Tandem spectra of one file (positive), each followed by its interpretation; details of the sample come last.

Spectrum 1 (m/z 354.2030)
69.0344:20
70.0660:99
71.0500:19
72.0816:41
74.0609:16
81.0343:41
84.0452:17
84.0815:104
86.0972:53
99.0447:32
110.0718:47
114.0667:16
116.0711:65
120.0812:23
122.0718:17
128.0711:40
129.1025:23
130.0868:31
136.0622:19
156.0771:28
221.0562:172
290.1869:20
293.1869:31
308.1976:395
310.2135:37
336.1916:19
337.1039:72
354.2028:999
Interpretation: Tentative composition C17H28N3O5+. This scan alone may not settle the call. Eluted at 8.7 min.
Assigned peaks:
  354.2028 C17H28N3O5+ (precursor)
  336.1916 C17H26N3O4+ (loss of H2O)
  310.2135 C16H28N3O3+ (loss of CO2)
  308.1976 C16H26N3O3+ (loss of CH2O2)
  293.1869 C16H25N2O3+ (loss of CH3NO2)
  290.1869 C16H24N3O2+ (loss of CH2O2 + H2O)
  156.0771 C6H10N3O2+ (loss of C11H18O3)
  130.0868 C6H12NO2+
  129.1025 C6H13N2O+
  128.0711 C6H10NO2+
  122.0718 C6H8N3+
  120.0812 C8H10N+
  116.0711 C5H10NO2+
  110.0718 C5H8N3+
  99.0447 C5H7O2+
  86.0972 C5H12N+
  84.0815 C5H10N+
  84.0452 C4H6NO+
  81.0343 C5H5O+
  74.0609 C3H8NO+
  72.0816 C4H10N+
  71.0500 C4H7O+
  70.0660 C4H8N+
  69.0344 C4H5O+

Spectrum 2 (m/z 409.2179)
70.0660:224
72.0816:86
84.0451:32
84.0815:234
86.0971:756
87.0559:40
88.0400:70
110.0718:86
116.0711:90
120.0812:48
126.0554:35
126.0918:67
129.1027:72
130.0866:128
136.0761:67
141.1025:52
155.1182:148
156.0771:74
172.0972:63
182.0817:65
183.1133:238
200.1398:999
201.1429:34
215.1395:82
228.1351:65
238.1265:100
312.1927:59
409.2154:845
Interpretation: Fragments with one fitting formula: 156.0771 C6H10N3O2+, 116.0711 C5H10NO2+, 88.0400 C3H6NO2+, 86.0971 C5H12N+, 84.0815 C5H10N+, 72.0816 C4H10N+, 70.0660 C4H8N+. Formula: undetermined. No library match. Eluted at 8.7 min.

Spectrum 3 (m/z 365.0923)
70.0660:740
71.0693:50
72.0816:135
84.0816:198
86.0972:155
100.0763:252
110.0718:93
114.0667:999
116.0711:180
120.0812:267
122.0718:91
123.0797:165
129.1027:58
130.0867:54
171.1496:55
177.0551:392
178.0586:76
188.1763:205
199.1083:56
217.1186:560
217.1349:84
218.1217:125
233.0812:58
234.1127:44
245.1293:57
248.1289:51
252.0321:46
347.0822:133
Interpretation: Precursor loses H2O to 347.0822. Tentative formulas, best first: C15H17N4O5S+, score 0.61. The first would be C15H16N4O5S as [M+H]+. Under C15H17N4O5S+: peaks explained: 347.0822 C15H15N4O4S+, 245.1293 C14H17N2O2+, 234.1127 C13H16NO3+, 233.0812 C13H13O4+, 217.1349 C13H17N2O+, 177.0551 C10H9O3+, 130.0867 C6H12NO2+, 122.0718 C6H8N3+, 120.0812 C8H10N+, 114.0667 C4H8N3O+, 110.0718 C5H8N3+, 100.0763 C5H10NO+, 86.0972 C5H12N+, 84.0816 C5H10N+, 72.0816 C4H10N+, 70.0660 C4H8N+. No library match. Eluted at 8.7 min.

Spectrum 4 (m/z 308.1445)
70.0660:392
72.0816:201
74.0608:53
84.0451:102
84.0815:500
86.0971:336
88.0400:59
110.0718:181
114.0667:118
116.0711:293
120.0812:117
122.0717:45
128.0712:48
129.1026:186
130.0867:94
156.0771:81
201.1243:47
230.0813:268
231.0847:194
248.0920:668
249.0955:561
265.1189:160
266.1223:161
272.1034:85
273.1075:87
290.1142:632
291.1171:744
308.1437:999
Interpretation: Precursor loses H2O + NH3 to 273.1075. Fragments with one fitting formula: 156.0771 C6H10N3O2+, 122.0717 C6H8N3+, 120.0812 C8H10N+, 116.0711 C5H10NO2+, 88.0400 C3H6NO2+, 86.0971 C5H12N+, 84.0815 C5H10N+, 84.0451 C4H6NO+, 74.0608 C3H8NO+, 72.0816 C4H10N+, 70.0660 C4H8N+. Formula: undetermined. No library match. Eluted at 8.7 min.

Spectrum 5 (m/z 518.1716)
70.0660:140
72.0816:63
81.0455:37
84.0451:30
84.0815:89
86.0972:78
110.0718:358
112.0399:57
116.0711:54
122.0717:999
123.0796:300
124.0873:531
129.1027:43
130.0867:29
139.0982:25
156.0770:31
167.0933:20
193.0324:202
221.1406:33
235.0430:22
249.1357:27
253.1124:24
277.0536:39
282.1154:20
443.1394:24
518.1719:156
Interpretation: Tentative composition C23H28N5O7S+. Eluted at 8.7 min.
Assigned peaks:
  518.1719 C23H28N5O7S+ (precursor)
  193.0324 C10H9O2S+
  129.1027 C6H13N2O+
  124.0873 C6H10N3+
  123.0796 C6H9N3+•
  122.0717 C6H8N3+
  116.0711 C5H10NO2+
  112.0399 C5H6NO2+
  110.0718 C5H8N3+
  86.0972 C5H12N+
  84.0815 C5H10N+
  72.0816 C4H10N+
  70.0660 C4H8N+
Structure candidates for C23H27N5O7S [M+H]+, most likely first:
  CCC(N=C1NS(=O)(=O)N=C1Nc1cccc(C(=O)N2CCCC(C(=O)O)C2)c1O)c1ccc(C)o1 (10%)
  not listed (90%)

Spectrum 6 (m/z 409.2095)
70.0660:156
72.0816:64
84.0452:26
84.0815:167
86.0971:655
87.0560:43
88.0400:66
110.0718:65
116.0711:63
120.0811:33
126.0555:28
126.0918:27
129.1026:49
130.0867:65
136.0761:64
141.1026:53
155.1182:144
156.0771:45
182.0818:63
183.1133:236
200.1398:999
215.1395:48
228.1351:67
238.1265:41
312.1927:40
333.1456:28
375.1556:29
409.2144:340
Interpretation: [M+H]+ of C19H28N4O6; a weak lead is Asn-Ile-Tyr, CCC(C)C(NC(=O)C(N)CC(N)=O)C(=O)NC(Cc1ccc(O)cc1)C(=O)O or something close to it. Likely class: Polypeptides. Eluted at 8.7 min.
Assigned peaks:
  409.2144 C19H29N4O6+ (precursor)
  312.1927 C15H26N3O4+ (loss of C4H3NO2)
  228.1351 C10H18N3O3+ (loss of C9H11NO3)
  215.1395 C10H19N2O3+ (loss of C9H10N2O3)
  200.1398 C9H18N3O2+
  183.1133 C9H15N2O2+
  182.0818 C9H12NO3+
  156.0771 C6H10N3O2+
  155.1182 C8H15N2O+
  141.1026 C7H13N2O+
  136.0761 C8H10NO+
  130.0867 C6H12NO2+
  129.1026 C6H13N2O+
  116.0711 C5H10NO2+
  110.0718 C5H8N3+
  88.0400 C3H6NO2+
  87.0560 C3H7N2O+
  86.0971 C5H12N+
  84.0815 C5H10N+
  72.0816 C4H10N+
  70.0660 C4H8N+
Structure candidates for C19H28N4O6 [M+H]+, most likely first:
  Asn-Ile-Tyr, CCC(C)C(NC(=O)C(N)CC(N)=O)C(=O)NC(Cc1ccc(O)cc1)C(=O)O (15%)
  Asn-Leu-Tyr, CC(C)CC(NC(=O)C(N)CC(N)=O)C(=O)NC(Cc1ccc(O)cc1)C(=O)O (4%)
  Ile-Asn-Tyr, CCC(C)C(N)C(=O)NC(CC(N)=O)C(=O)NC(Cc1ccc(O)cc1)C(=O)O (4%)
  not listed (77%)

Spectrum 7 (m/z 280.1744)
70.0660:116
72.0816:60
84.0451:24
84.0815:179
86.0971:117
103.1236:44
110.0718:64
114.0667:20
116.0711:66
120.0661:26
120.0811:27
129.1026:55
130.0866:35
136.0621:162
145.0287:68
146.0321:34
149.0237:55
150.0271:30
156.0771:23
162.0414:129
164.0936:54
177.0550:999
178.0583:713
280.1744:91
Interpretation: Fragments with one fitting formula: 116.0711 C5H10NO2+, 86.0971 C5H12N+, 84.0815 C5H10N+, 72.0816 C4H10N+, 70.0660 C4H8N+. Formula: undetermined. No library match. Eluted at 8.7 min.

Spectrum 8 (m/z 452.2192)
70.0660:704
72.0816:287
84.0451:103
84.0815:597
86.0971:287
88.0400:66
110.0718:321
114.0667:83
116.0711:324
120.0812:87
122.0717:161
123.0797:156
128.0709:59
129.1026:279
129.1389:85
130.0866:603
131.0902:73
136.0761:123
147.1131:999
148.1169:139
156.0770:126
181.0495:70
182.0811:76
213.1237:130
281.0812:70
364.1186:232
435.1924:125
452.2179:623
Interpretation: Precursor loses NH3 to 435.1924. Tentative formulas, best first: C25H30N3O5+, score 0.81. The first would be C25H29N3O5 as [M+H]+. Under C25H30N3O5+: fragment formulas: 435.1924 C25H27N2O5+, 364.1186 C21H18NO5+, 281.0812 C17H13O4+, 213.1237 C10H17N2O3+, 182.0811 C9H12NO3+, 181.0495 C9H9O4+, 156.0770 C6H10N3O2+, 147.1131 C6H15N2O2+, 136.0761 C8H10NO+, 130.0866 C6H12NO2+, 129.1389 C7H17N2+, 129.1026 C6H13N2O+, 128.0709 C6H10NO2+, 122.0717 C6H8N3+, 120.0812 C8H10N+, 116.0711 C5H10NO2+, 114.0667 C4H8N3O+, 110.0718 C5H8N3+, 88.0400 C3H6NO2+, 86.0971 C5H12N+, 84.0815 C5H10N+, 84.0451 C4H6NO+, 72.0816 C4H10N+, 70.0660 C4H8N+. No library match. Eluted at 8.7 min.

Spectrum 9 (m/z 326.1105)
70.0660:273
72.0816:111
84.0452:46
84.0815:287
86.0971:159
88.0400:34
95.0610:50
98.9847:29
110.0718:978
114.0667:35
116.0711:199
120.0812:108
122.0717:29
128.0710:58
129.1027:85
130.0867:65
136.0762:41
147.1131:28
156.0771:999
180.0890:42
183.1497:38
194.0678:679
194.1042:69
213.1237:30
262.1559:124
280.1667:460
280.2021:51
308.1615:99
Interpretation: Precursor loses C5H8O4 to 194.0678. Fragments with one fitting formula: 156.0771 C6H10N3O2+, 120.0812 C8H10N+, 116.0711 C5H10NO2+, 95.0610 C5H7N2+, 86.0971 C5H12N+, 84.0815 C5H10N+, 72.0816 C4H10N+, 70.0660 C4H8N+. Tentative formulas, best first: C12H16N5O6+, score 0.16. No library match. Eluted at 8.7 min.

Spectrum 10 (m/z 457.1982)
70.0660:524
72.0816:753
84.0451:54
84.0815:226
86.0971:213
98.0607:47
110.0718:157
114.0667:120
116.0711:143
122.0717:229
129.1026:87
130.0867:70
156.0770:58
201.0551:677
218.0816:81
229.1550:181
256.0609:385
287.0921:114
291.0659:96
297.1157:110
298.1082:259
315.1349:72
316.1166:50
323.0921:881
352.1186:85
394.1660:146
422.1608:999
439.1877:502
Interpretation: Likely formula C24H28N2O7 ([M+H]+, ion C24H29N2O7+). Eluted at 8.7 min.
Assigned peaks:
  439.1877 C24H27N2O6+ (loss of H2O)
  422.1608 C24H24NO6+ (loss of H2O + NH3)
  394.1660 C23H24NO5+ (loss of CH5NO2)
  352.1186 C20H18NO5+ (loss of C4H11NO2)
  323.0921 C19H15O5+ (loss of C5H14N2O2)
  315.1349 C17H19N2O4+ (loss of C7H10O3)
  298.1082 C17H16NO4+ (loss of C7H13NO3)
  297.1157 C21H15NO+•
  287.0921 C16H15O5+ (loss of C8H14N2O2)
  256.0609 C14H10NO4+
  229.1550 C11H21N2O3+
  218.0816 C12H12NO3+
  201.0551 C12H9O3+
  130.0867 C6H12NO2+
  129.1026 C6H13N2O+
  116.0711 C5H10NO2+
  98.0607 C5H8NO+
  86.0971 C5H12N+
  84.0815 C5H10N+
  84.0451 C4H6NO+
  72.0816 C4H10N+
  70.0660 C4H8N+
Structure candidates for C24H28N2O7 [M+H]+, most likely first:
  COc1cc(C2c3cc(O)c(OC)cc3C=C(C(=O)O)C2C(=O)NCCCCN)ccc1O (in silico) (11%)
  not listed (89%)

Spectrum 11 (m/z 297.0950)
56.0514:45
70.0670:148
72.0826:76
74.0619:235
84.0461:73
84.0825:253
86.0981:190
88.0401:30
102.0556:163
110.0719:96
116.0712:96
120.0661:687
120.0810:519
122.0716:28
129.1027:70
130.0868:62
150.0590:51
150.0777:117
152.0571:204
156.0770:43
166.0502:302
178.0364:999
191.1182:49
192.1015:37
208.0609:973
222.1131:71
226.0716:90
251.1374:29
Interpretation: Fragments with one fitting formula: 120.0810 C8H10N+, 120.0661 C4H10NO3+, 116.0712 C5H10NO2+, 102.0556 C4H8NO2+. Formula: undetermined. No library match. Eluted at 8.7 min.

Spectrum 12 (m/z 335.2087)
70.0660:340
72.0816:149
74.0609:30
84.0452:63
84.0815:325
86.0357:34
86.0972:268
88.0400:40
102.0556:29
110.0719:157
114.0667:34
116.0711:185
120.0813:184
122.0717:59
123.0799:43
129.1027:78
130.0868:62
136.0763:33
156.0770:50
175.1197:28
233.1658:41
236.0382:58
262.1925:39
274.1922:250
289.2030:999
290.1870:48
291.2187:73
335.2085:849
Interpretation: Precursor loses CH2O2 to 289.2030. Tentative formulas, best first: C17H27N4O3+, score 0.75. The first would be C17H26N4O3 as [M+H]+. Under C17H27N4O3+: fragment formulas: 291.2187 C16H27N4O+, 290.1870 C16H24N3O2+, 289.2030 C16H25N4O+, 274.1922 C16H24N3O+, 233.1658 C14H21N2O+, 156.0770 C6H10N3O2+, 130.0868 C6H12NO2+, 129.1027 C6H13N2O+, 122.0717 C6H8N3+, 120.0813 C8H10N+, 116.0711 C5H10NO2+, 110.0719 C5H8N3+, 88.0400 C3H6NO2+, 86.0972 C5H12N+, 84.0815 C5H10N+, 84.0452 C4H6NO+, 72.0816 C4H10N+, 70.0660 C4H8N+. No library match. Eluted at 8.7 min.

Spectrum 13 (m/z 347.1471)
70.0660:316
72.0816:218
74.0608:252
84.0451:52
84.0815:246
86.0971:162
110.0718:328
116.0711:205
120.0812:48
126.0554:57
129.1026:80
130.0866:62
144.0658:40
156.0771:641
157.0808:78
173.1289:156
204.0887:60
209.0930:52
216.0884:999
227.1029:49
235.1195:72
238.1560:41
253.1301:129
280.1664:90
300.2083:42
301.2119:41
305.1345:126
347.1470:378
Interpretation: Fragments with one fitting formula: 156.0771 C6H10N3O2+, 116.0711 C5H10NO2+, 86.0971 C5H12N+, 84.0815 C5H10N+, 84.0451 C4H6NO+, 74.0608 C3H8NO+, 72.0816 C4H10N+, 70.0660 C4H8N+. Tentative formulas, best first: C15H19N6O4+, score 0.20. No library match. Eluted at 8.7 min.

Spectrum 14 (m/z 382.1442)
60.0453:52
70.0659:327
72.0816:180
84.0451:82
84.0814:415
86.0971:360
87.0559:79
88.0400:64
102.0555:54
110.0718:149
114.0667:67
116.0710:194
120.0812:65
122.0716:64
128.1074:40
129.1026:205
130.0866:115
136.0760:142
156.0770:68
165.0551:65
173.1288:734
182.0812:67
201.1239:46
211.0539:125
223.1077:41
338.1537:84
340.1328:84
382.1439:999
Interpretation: Precursor loses CO2 to 338.1537. Fragments with one fitting formula: 156.0770 C6H10N3O2+, 122.0716 C6H8N3+, 120.0812 C8H10N+, 116.0710 C5H10NO2+, 102.0555 C4H8NO2+, 88.0400 C3H6NO2+, 87.0559 C3H7N2O+, 86.0971 C5H12N+, 84.0814 C5H10N+, 84.0451 C4H6NO+, 72.0816 C4H10N+, 70.0659 C4H8N+, 60.0453 C2H6NO+. Tentative formulas, best first: C17H24N3O5S+, score 0.40. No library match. Eluted at 8.7 min.

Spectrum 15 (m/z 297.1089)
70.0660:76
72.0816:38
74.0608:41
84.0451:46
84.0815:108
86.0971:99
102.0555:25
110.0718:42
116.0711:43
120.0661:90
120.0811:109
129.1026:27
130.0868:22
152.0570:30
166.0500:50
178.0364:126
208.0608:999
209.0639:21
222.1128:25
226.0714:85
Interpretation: Likely formula C13H16N2O6 ([M+H]+, ion C13H17N2O6+). Eluted at 8.7 min.
Assigned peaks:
  226.0714 C10H12NO5+ (loss of C3H5NO)
  208.0608 C10H10NO4+ (loss of C3H7NO2)
  178.0364 C5H8NO6+ (loss of C8H9N)
  166.0500 C8H8NO3+ (loss of C5H9NO3)
  120.0811 C8H10N+ (loss of C5H7NO6)
  120.0661 C4H10NO3+ (loss of C9H7NO3)
  116.0711 C5H10NO2+ (loss of C8H7NO4)
  86.0971 C5H12N+
  84.0815 C5H10N+
  84.0451 C4H6NO+
  74.0608 C3H8NO+
  70.0660 C4H8N+

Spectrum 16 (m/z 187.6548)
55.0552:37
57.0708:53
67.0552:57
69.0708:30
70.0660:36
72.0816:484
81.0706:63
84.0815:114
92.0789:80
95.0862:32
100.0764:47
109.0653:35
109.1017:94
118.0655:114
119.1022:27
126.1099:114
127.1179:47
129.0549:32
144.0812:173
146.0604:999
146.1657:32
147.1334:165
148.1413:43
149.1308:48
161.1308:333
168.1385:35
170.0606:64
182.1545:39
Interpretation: Formula: undetermined. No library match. Eluted at 8.7 min.

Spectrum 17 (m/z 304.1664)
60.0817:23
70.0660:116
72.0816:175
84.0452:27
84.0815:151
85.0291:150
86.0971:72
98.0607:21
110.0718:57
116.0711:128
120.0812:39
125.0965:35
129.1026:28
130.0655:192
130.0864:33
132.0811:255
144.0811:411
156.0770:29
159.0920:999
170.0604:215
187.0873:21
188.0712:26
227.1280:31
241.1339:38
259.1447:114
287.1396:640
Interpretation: [M+H]+ of C16H21N3O3; probably tryptophylvaline, CC(C)C(NC(=O)C(N)Cc1c[nH]c2ccccc12)C(=O)O or a near isomer. Eluted at 8.7 min.
Assigned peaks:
  287.1396 C16H19N2O3+ (loss of NH3)
  259.1447 C15H19N2O2+ (loss of CH3NO)
  170.0604 C11H8NO+ (loss of C5H14N2O2)
  159.0920 C10H11N2+ (loss of C6H11NO3)
  144.0811 C10H10N+ (loss of C6H12N2O3)
  132.0811 C9H10N+ (loss of C7H12N2O3)
  130.0655 C9H8N+ (loss of C7H14N2O3)
  116.0711 C5H10NO2+ (loss of C11H12N2O)
  110.0718 C5H8N3+ (loss of C11H14O3)
  86.0971 C5H12N+
  85.0291 C4H5O2+
  84.0815 C5H10N+
  72.0816 C4H10N+
  70.0660 C4H8N+
Structure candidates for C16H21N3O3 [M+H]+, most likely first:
  tryptophylvaline, CC(C)C(NC(=O)C(N)Cc1c[nH]c2ccccc12)C(=O)O (73%)
  not listed (27%)

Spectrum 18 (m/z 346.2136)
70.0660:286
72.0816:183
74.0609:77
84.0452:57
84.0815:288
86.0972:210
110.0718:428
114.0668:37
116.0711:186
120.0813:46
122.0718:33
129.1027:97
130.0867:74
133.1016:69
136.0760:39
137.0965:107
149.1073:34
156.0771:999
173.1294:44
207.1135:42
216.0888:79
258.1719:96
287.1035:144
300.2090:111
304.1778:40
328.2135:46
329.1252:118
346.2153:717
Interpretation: Likely formula C19H27N3O3 ([M+H]+, ion C19H28N3O3+). Eluted at 8.8 min.
Assigned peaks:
  346.2153 C19H28N3O3+ (precursor)
  300.2090 C18H26N3O+ (loss of CH2O2)
  207.1135 C11H15N2O2+ (loss of C8H13NO)
  173.1294 C8H17N2O2+ (loss of C11H11NO)
  156.0771 C6H10N3O2+ (loss of C13H18O)
  137.0965 C9H13O+
  133.1016 C10H13+
  130.0867 C6H12NO2+
  129.1027 C6H13N2O+
  120.0813 C8H10N+
  116.0711 C5H10NO2+
  110.0718 C5H8N3+
  86.0972 C5H12N+
  84.0815 C5H10N+
  84.0452 C4H6NO+
  74.0609 C3H8NO+
  72.0816 C4H10N+
  70.0660 C4H8N+

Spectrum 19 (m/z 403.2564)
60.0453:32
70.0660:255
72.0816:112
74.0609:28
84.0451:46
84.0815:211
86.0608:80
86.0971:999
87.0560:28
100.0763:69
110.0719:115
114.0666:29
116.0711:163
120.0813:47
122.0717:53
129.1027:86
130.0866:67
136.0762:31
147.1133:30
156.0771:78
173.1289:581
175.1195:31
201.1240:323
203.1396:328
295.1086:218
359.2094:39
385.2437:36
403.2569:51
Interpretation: Likely formula C18H34N4O6 ([M+H]+, ion C18H35N4O6+). Eluted at 8.8 min.
Assigned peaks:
  403.2569 C18H35N4O6+ (precursor)
  203.1396 C9H19N2O3+
  201.1240 C9H17N2O3+
  173.1289 C8H17N2O2+
  156.0771 C6H10N3O2+
  130.0866 C6H12NO2+
  129.1027 C6H13N2O+
  122.0717 C6H8N3+
  120.0813 C8H10N+
  116.0711 C5H10NO2+
  110.0719 C5H8N3+
  100.0763 C5H10NO+
  86.0971 C5H12N+
  86.0608 C4H8NO+
  84.0815 C5H10N+
  84.0451 C4H6NO+
  72.0816 C4H10N+
  70.0660 C4H8N+

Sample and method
Organism: Mus musculus
Acquired on: Q-Exactive
Study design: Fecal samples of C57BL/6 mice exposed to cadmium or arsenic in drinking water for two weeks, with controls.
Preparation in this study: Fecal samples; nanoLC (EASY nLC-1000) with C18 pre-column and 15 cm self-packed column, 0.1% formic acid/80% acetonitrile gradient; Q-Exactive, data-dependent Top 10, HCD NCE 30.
Method: nanoLC Q-Exactive positive DDA
Medium: drinking water
Material: feces
Time: 2 weeks exposure
Strain: C57BL/6
Data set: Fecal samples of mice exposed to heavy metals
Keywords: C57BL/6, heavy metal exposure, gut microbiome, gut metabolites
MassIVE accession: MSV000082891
